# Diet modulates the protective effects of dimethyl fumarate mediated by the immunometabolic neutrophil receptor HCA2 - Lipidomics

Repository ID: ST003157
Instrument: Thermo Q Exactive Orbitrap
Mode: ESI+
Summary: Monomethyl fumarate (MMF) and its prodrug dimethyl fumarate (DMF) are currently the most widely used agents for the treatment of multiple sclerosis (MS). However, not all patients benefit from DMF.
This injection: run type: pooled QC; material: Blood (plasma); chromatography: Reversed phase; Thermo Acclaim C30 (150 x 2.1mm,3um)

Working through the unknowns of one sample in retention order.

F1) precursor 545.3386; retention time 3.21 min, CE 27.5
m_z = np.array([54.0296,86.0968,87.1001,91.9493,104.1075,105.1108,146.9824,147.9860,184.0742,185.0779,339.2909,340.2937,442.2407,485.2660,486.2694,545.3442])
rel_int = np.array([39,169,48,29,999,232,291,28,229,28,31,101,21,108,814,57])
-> Likely the lipid LPC 18:1 (C26H52NO7P, [M+Na]+). What was isolated is the M+1 isotope of that ion.

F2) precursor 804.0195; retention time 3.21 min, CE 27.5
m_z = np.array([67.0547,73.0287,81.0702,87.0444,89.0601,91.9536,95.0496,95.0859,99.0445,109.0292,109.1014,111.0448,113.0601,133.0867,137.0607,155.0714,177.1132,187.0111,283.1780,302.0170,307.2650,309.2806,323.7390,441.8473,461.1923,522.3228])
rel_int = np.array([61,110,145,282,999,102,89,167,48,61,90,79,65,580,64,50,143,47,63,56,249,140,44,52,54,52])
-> Small ions: 155.0714 C8H11O3+, 109.1014 C8H13+, 95.0859 C7H11+, 89.0601 C4H9O2+, 87.0444 C4H7O2+, 81.0702 C6H9+, 73.0287 C3H5O2+, 67.0547 C5H7+. Possible markers: 89.0601 (polyethylene glycol unit). Formula: undetermined. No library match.

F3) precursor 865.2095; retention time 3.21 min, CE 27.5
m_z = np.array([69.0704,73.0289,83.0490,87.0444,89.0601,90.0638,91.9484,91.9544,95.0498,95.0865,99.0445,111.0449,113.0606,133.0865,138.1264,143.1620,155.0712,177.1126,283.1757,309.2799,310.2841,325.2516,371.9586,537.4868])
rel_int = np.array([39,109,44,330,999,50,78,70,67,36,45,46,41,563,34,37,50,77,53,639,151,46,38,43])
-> Small ions: 89.0601 C4H9O2+, 87.0444 C4H7O2+, 73.0289 C3H5O2+. Possible markers: 89.0601 (polyethylene glycol unit). Formula: undetermined. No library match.

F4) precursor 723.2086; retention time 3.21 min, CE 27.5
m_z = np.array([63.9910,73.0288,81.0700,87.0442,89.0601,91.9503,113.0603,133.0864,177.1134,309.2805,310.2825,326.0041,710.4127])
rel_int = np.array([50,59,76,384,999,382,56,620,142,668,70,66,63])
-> Small ions: 89.0601 C4H9O2+, 87.0442 C4H7O2+, 81.0700 C6H9+, 73.0288 C3H5O2+. Possible markers: 89.0601 (polyethylene glycol unit). Formula: undetermined. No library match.

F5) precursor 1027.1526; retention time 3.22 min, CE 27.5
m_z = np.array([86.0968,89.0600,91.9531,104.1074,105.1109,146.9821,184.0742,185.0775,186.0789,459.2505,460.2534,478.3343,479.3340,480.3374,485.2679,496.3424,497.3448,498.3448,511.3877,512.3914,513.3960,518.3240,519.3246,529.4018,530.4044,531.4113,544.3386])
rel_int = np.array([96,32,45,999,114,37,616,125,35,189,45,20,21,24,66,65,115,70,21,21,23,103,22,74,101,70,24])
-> Small ions: 104.1074 C5H14NO+, 86.0968 C5H12N+. Possible markers: 104.1074 (choline). Formula: undetermined. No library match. The spectrum may be mixed.

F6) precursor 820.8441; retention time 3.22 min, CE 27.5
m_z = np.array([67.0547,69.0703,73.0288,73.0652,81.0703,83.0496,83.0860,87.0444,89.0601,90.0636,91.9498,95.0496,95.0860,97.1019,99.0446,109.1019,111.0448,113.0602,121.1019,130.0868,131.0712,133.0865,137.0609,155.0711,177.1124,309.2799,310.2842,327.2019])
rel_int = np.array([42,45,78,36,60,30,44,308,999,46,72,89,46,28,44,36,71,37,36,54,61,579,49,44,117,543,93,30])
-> Small ions: 131.0712 C6H11O3+, 89.0601 C4H9O2+, 87.0444 C4H7O2+, 81.0703 C6H9+, 73.0288 C3H5O2+. Possible markers: 89.0601 (polyethylene glycol unit). Formula: undetermined. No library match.

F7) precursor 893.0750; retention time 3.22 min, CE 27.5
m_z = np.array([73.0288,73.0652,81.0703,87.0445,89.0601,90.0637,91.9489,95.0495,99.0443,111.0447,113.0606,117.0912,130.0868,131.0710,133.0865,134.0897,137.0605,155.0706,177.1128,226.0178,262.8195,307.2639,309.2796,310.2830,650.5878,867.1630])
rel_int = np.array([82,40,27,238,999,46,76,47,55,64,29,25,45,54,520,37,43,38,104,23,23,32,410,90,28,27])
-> Small ions: 89.0601 C4H9O2+, 87.0445 C4H7O2+, 73.0288 C3H5O2+. Possible markers: 89.0601 (polyethylene glycol unit). Formula: undetermined. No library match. The spectrum may be mixed.

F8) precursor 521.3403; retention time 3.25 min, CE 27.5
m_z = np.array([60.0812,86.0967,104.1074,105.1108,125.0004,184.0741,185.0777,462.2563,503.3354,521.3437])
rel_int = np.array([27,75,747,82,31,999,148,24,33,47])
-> Small ions: 104.1074 C5H14NO+, 86.0967 C5H12N+. Possible markers: 104.1074 (choline). Formula: undetermined. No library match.

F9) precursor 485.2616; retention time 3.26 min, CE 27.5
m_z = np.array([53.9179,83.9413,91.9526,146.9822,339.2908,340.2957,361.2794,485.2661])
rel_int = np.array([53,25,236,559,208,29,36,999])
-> Ion C23H43NaO7P+, likely [M+Na]+ of C23H43O7P; structure open.
Chance of each structure for C23H43O7P [M+Na]+: CCCCCCCCC=CCCCCCCCC(=O)OCC(O)COP1(=O)OCCO1 (in silico), p=14%; other, p=86%
Peaks: 146.9822: C2H5NaO4P+; 339.2908: C21H39O3+; 485.2661: precursor

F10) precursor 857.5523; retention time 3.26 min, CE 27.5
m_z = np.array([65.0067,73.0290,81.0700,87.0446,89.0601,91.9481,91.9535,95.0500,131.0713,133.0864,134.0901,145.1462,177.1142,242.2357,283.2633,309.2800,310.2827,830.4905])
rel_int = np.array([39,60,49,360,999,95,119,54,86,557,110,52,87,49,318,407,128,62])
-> Small ions: 145.1462 C6H17N4+, 131.0713 C6H11O3+, 95.0500 C6H7O+, 89.0601 C4H9O2+, 87.0446 C4H7O2+, 73.0290 C3H5O2+. Possible markers: 89.0601 (polyethylene glycol unit). Formula: undetermined. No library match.

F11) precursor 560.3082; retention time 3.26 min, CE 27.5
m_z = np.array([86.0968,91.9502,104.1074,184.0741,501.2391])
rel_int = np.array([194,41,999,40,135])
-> Likely the lipid LPC 18:1 (C26H52NO7P, [M+K]+).
Peaks: 86.0968: C5H12N+; 104.1074: C5H14NO+; 501.2391: C23H43KO7P+ loss of C3H9N

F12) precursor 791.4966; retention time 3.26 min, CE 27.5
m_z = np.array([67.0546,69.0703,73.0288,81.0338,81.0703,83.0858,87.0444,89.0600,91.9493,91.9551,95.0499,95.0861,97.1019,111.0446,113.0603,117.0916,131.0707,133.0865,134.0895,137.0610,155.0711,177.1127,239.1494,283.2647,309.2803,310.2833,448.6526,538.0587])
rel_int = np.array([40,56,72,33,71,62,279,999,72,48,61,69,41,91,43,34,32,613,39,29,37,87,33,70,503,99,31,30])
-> Small ions: 95.0861 C7H11+, 95.0499 C6H7O+, 89.0600 C4H9O2+, 87.0444 C4H7O2+, 83.0858 C6H11+, 81.0703 C6H9+, 73.0288 C3H5O2+, 69.0703 C5H9+. Possible markers: 89.0600 (polyethylene glycol unit). Formula: undetermined. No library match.

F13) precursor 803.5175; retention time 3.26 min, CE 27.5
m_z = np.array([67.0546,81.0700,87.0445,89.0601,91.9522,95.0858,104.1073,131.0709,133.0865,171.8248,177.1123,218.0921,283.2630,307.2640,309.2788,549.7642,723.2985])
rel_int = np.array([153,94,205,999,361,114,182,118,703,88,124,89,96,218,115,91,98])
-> Small ions: 104.1073 C5H14NO+, 95.0858 C7H11+, 89.0601 C4H9O2+, 87.0445 C4H7O2+, 81.0700 C6H9+, 67.0546 C5H7+. Possible markers: 104.1073 (choline), 89.0601 (polyethylene glycol unit). Formula: undetermined. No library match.

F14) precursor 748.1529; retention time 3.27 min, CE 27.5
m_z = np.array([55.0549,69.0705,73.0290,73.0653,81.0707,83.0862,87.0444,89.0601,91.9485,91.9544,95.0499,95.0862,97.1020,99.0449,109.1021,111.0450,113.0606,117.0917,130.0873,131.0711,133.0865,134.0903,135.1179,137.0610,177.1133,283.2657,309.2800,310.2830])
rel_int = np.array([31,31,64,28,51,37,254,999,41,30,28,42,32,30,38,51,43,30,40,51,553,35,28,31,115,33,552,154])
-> Small ions: 111.0450 C6H7O2+, 89.0601 C4H9O2+, 87.0444 C4H7O2+, 81.0707 C6H9+, 73.0290 C3H5O2+. Possible markers: 89.0601 (polyethylene glycol unit). Formula: undetermined. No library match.

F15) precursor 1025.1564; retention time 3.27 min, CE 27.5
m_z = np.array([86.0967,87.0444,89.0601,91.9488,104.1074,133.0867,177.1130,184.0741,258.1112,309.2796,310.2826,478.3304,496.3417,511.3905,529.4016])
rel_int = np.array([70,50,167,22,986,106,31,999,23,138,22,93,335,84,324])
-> Small ions: 104.1074 C5H14NO+, 89.0601 C4H9O2+, 87.0444 C4H7O2+, 86.0967 C5H12N+. Possible markers: 104.1074 (choline), 89.0601 (polyethylene glycol unit). Formula: undetermined. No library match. The spectrum may be mixed.

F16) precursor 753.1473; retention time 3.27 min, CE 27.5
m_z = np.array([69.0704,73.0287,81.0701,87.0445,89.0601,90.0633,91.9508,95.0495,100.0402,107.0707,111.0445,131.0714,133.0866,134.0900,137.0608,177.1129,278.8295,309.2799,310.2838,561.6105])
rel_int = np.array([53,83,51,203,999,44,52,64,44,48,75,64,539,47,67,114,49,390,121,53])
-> Small ions: 131.0714 C6H11O3+, 89.0601 C4H9O2+, 87.0445 C4H7O2+, 81.0701 C6H9+, 73.0287 C3H5O2+, 69.0704 C5H9+. Possible markers: 89.0601 (polyethylene glycol unit). Formula: undetermined. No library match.

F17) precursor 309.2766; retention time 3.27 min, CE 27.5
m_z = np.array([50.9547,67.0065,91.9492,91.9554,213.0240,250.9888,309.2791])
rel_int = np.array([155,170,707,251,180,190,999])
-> Tentative composition C20H37O2+. This scan alone may not settle the call. Much of the strong signal is not assigned to this ion.

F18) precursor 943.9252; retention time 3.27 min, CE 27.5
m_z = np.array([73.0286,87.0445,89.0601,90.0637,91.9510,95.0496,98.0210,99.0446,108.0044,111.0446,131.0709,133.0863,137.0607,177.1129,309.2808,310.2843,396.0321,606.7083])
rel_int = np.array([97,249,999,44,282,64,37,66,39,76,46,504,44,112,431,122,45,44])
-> Small ions: 89.0601 C4H9O2+, 87.0445 C4H7O2+, 73.0286 C3H5O2+. Possible markers: 89.0601 (polyethylene glycol unit). Formula: undetermined. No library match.

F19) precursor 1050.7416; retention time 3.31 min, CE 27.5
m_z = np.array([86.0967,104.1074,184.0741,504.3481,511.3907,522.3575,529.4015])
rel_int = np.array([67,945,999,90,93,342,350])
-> Small ions: 104.1074 C5H14NO+, 86.0967 C5H12N+. Possible markers: 104.1074 (choline). Formula: undetermined. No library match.
